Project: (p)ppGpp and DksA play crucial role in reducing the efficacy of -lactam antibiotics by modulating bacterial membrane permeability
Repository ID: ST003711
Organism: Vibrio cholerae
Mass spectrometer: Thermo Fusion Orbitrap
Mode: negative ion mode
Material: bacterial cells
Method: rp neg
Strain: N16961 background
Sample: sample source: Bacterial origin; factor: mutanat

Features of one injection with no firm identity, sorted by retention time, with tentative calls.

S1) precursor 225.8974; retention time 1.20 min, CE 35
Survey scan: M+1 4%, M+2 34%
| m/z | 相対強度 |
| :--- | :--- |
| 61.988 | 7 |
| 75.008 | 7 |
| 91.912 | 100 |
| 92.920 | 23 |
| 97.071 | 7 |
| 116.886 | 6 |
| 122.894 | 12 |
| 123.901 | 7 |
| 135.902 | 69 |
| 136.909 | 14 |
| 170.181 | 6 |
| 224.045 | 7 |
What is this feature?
Likely inorganic or metal-containing ion. Confidence 0.80.

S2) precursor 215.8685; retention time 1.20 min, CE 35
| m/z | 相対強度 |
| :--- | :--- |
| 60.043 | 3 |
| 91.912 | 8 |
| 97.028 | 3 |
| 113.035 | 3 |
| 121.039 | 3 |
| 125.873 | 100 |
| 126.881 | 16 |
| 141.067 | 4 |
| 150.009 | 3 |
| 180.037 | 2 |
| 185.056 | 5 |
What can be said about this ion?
Likely inorganic or metal-containing ion. Confidence 0.80.

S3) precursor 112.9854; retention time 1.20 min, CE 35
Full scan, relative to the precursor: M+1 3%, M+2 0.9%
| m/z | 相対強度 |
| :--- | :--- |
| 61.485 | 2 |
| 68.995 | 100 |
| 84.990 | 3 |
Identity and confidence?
[M-H]- of C2HF3O2, probably Trifluoroacetic acid, O=C(O)C(F)(F)F. Likely class: Carboxylic acids and derivatives. Confidence 0.81.
Peak assignments: 68.995: CF3- (CO2 lost)
Ranked candidates for C2HF3O2 [M-H]-: Trifluoroacetic acid, O=C(O)C(F)(F)F, p=0.81 | none of these, p=0.19

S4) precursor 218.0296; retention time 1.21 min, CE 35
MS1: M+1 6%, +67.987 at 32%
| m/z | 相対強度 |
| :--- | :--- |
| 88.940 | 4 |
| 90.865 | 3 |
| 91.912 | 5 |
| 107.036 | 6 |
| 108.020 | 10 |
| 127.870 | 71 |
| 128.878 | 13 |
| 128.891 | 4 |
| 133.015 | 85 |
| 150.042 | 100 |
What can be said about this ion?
[M-H+HCOONa]- of C5H5N5O, probably guanine, Nc1nc(O)c2[nH]cnc2n1. Another ion of the same compound would help confirm this. Confidence 0.85.
Peak assignments: 107.036: C4H3N4- (C2H2NNaO3 lost) | 108.020: C4H2N3O- (C2H3N2NaO2 lost) | 150.042: C5H4N5O- (CHNaO2 lost)

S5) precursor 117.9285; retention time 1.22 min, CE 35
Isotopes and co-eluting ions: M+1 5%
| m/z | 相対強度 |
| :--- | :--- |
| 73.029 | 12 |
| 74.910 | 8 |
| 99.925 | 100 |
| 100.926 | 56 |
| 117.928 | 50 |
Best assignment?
Likely inorganic or metal-containing ion. Confidence 0.80.

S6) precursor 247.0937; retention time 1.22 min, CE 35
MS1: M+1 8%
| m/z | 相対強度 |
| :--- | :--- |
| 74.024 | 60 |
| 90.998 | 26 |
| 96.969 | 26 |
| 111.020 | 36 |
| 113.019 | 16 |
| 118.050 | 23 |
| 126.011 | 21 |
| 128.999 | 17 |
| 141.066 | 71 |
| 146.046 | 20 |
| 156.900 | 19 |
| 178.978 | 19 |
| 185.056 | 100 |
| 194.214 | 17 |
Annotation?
[M-H]- of C9H16N2O6; probably Glu-Thr, CC(O)C(NC(=O)C(N)CCC(=O)O)C(=O)O or a near isomer. Likely class: Carboxylic acids and derivatives. Confidence 0.71.
Peak assignments: 74.024: C2H4NO2- (C7H11NO4 lost) | 111.020: C4H3N2O2- (C5H12O4 lost) | 118.050: C4H8NO3- (C5H7NO3 lost) | 141.066: C6H9N2O2- (C3H6O4 lost) | 146.046: C5H8NO4- (C4H7NO2 lost) | 185.056: C7H9N2O4- (C2H6O2 lost)
Ranked candidates for C9H16N2O6 [M-H]-: Glu-Thr, CC(O)C(NC(=O)C(N)CCC(=O)O)C(=O)O, p=0.32 | gamma-glutamylthreonine, CC(O)C(NC(=O)CCC(N)C(=O)O)C(=O)O, p=0.19 | none of these, p=0.49

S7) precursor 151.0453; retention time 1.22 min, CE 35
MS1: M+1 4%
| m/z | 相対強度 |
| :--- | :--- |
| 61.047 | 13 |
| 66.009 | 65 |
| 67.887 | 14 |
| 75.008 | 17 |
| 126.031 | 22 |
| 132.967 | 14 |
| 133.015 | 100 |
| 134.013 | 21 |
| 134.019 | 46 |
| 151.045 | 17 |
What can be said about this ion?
[M-H]- of C5H5N5O, probably guanine, Nc1nc(O)c2[nH]cnc2n1. The selected precursor is its M+1 isotope peak. Confidence 0.79.

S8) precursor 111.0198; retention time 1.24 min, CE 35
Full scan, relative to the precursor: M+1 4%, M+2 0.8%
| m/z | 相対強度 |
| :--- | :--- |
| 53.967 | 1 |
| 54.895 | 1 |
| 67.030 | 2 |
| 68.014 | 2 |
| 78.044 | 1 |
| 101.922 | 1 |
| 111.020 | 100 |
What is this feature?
Best ion formula, uncertain: C4H3N2O2-. Possibly formed in the source. Confidence 0.62.
Peak assignments: 67.030: C3H3N2- (CO2 lost) | 68.014: C3H2NO- (HNCO lost) | 111.020: precursor
